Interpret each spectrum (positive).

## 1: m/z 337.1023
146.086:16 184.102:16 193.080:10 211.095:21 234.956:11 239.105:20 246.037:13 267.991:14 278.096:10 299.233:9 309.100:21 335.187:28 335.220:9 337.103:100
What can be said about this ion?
Ion formula C18H18NaO5+; adduct and structure open. This ion alone may not settle the call. Observed at 0.9 min.

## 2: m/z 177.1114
83.046:15 95.084:10[C7H11+] 97.066:19[C6H9O+] 97.099:16 101.060:16[C5H9O2+] 119.055:11 123.073:11 133.046:16 141.091:100[C8H13O2+] 141.155:8 141.172:5 142.088:12 143.071:11[C7H11O3+] 158.973:11 159.101:41[C8H15O3+] 159.967:12 160.104:18 161.077:16 171.035:12 177.115:12
What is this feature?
Ion C8H17O4+, likely [M+H]+ of C8H16O4; structure open. Observed at 1.0 min.
Possible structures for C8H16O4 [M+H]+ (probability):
5-(2-hydroxyethyl)-2,2-dimethyl-1,3-dioxan-5-ol, CC1(C)OCC(O)(CCO)CO1 4%
2,6,7-trihydroxyoctan-3-one, CC(O)C(=O)CCC(O)C(C)O 4%
2,3,5,6-tetramethyl-1,4-dioxane-2,5-diol, CC1OC(C)(O)C(C)OC1(C)O 3%
CC(O)C(O)CCCCC(=O)O (in silico) 3%
other 86%

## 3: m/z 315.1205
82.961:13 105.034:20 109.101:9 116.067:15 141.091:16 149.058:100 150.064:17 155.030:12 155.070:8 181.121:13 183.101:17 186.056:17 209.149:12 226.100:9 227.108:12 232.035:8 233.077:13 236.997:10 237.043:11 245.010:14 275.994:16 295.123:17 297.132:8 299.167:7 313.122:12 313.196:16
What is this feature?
Tentative composition C18H19O5+. This scan alone may not settle the call. Some main peaks are unassigned, so the spectrum may be mixed. Observed at 1.1 min.

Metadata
Acquired on: maXis
Run type: blank
Method: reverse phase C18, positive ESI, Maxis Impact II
Project: Lululemon clothes study
Keywords: clothes, beauty
MassIVE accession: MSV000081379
